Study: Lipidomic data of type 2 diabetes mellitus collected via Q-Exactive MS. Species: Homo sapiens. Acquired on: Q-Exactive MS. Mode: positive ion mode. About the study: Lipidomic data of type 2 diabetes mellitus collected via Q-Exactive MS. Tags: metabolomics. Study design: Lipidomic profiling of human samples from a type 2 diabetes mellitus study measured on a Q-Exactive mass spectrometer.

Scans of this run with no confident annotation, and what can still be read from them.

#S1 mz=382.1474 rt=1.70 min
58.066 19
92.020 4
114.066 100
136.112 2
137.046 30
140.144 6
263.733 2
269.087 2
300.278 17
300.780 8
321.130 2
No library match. Candidate ion formulas, none certain: C14H20N7O6+ 0.09. Fragments with one fitting formula: 140.144 C9H18N+, 114.066 C4H8N3O+.

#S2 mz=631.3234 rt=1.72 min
59.050 8 C3H7O+
87.045 2
89.060 18 C4H9O2+
103.076 2
105.070 6 C8H9+
133.065 3
133.086 6 C6H13O3+
150.068 21 C9H10O2+•
165.091 100 C10H13O2+
166.094 2
246.149 6
441.274 5
479.241 12 C24H35N2O8+
631.322 72 precursor
Tentative composition C33H47N2O10+. Confidence 0.56.
Structure candidates for C33H46N2O10 [M+H]+, most likely first: 0.10 COC(=O)C1OC(N(CCCC(C#N)(c2ccc(OC)c(OC)c2)C(C)C)CCc2ccc(OC)c(OC)c2)C(O)C(O)C1O (in silico); 0.90 other

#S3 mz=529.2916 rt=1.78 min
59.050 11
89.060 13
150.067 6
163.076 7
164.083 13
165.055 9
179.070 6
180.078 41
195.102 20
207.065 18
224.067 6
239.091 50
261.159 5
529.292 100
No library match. No confident formula. Fragments with one fitting formula: 89.060 C4H9O2+.

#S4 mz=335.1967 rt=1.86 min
128.071 33 C6H10NO2+
138.068 11 C8H10O2+•
165.055 37 C9H9O3+
187.099 11 C12H13NO+•
202.086 11 C12H12NO2+
203.094 7
217.110 30 C13H15NO2+•
218.117 48 C13H16NO2+
260.116 11 C14H16N2O3+•
260.164 100
261.123 16
261.166 8
276.160 27 C16H22NO3+ loss of C2H5NO
303.169 10
Tentative composition C18H27N2O4+. Confidence 0.55.

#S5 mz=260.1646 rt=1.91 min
96.081 8 C6H10N+
122.097 7 C8H12N+
149.060 11 C9H9O2+
151.075 14 C9H11O2+
165.031 5
177.091 15 C11H13O2+ loss of C5H9N
183.042 11
202.086 8 C12H12NO2+ loss of C4H10
203.093 4
217.110 16
218.118 22 C13H16NO2+ loss of C3H6
229.002 9
243.138 4 C16H19O2+ loss of NH3
260.164 100 precursor
Ion C16H22NO2+, likely [M+H]+ of C16H21NO2; structure open. Confidence 0.89.
Structure candidates for C16H21NO2 [M+H]+, most likely first: 0.08 COc1ccc(C=CCC(C#N)C(C)C)cc1OC (in silico); 0.07 2-(3,4-dimethoxyphenyl)-2-propan-2-ylpent-4-enenitrile, C=CCC(C#N)(c1ccc(OC)c(OC)c1)C(C)C; 0.85 other

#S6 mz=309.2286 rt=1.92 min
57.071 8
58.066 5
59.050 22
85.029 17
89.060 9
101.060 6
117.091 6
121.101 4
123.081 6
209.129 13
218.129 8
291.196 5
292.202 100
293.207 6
Tentative composition C16H29N4O2+.

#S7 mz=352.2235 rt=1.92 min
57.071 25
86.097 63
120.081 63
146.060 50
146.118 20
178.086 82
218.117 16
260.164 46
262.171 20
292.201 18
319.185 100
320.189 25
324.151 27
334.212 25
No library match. No confident formula. Fragments with one fitting formula: 120.081 C8H10N+, 86.097 C5H12N+.

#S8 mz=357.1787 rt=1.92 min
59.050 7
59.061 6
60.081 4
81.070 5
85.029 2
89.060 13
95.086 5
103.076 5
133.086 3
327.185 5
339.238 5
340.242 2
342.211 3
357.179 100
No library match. Candidate ion formulas, none certain: C13H30N2O7P+ 0.28. Fragments with one fitting formula: 103.076 C5H11O2+, 95.086 C7H11+, 89.060 C4H9O2+, 85.029 C4H5O2+, 81.070 C6H9+, 60.081 C3H10N+, 59.061 C2H7N2+, 59.050 C3H7O+.

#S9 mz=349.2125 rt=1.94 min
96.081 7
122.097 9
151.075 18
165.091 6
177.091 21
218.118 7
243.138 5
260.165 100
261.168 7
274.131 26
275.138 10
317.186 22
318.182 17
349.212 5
Ion C19H29N2O4+, likely [M+H]+ of C19H28N2O4; structure open.

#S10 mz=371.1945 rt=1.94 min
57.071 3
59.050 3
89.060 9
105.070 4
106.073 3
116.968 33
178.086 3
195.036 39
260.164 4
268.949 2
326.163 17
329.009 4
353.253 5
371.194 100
The ion is C19H28N2NaO4+. This ion alone may not settle the call.

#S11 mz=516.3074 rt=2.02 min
51.917 3
105.070 3
150.068 11 C7H8N3O+
151.076 4
165.091 100 C10H13O2+
166.094 4
177.091 4
208.097 3
220.097 8 C12H14NO3+
233.154 4
260.165 4
467.254 67
468.257 9
499.281 15 C28H39N2O6+ loss of NH3
Tentative composition C28H42N3O6+. Confidence 0.84.
Structure candidates for C28H38N2O6 [M+NH4]+, most likely first: 0.10 simetride, CCCc1ccc(OCC(=O)N2CCN(C(=O)COc3ccc(CCC)cc3OC)CC2)c(OC)c1; 0.90 other

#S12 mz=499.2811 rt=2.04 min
59.050 3
89.060 4
105.070 4 C8H9+
133.065 3
150.068 16 C9H10O2+•
151.075 3
165.091 100 C10H13O2+
166.094 4
177.091 4
208.097 4
220.097 11 C12H14NO3+
260.164 3
467.254 59 C27H35N2O5+ loss of CH4O
468.258 6
Tentative composition C28H39N2O6+. Confidence 0.78.

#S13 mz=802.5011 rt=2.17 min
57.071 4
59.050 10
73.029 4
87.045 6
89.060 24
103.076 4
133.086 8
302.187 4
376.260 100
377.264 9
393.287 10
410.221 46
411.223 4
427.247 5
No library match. No confident formula. Fragments with one fitting formula: 133.086 C6H13O3+, 89.060 C4H9O2+, 87.045 C4H7O2+.

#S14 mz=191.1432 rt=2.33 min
92.022 8
105.963 2
107.050 55 C7H7O+ loss of C6H12
107.086 5 C8H11+ loss of C5H8O
119.049 3
121.029 2
121.065 25 C8H9O+ loss of C5H10
121.102 2
135.081 96 C9H11O+ loss of C4H8
135.117 7 C10H15+ loss of C3H4O
149.023 100
149.096 52 C10H13O+ loss of C3H6
150.027 6
191.142 11 precursor
The ion is C13H19O+. Confidence 1.00.

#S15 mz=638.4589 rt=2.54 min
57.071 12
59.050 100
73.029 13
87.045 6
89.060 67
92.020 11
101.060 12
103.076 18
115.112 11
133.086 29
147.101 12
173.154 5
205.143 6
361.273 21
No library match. No confident formula. Fragments with one fitting formula: 115.112 C7H15O+, 103.076 C5H11O2+, 101.060 C5H9O2+, 89.060 C4H9O2+, 87.045 C4H7O2+, 73.029 C3H5O2+, 57.071 C4H9+.
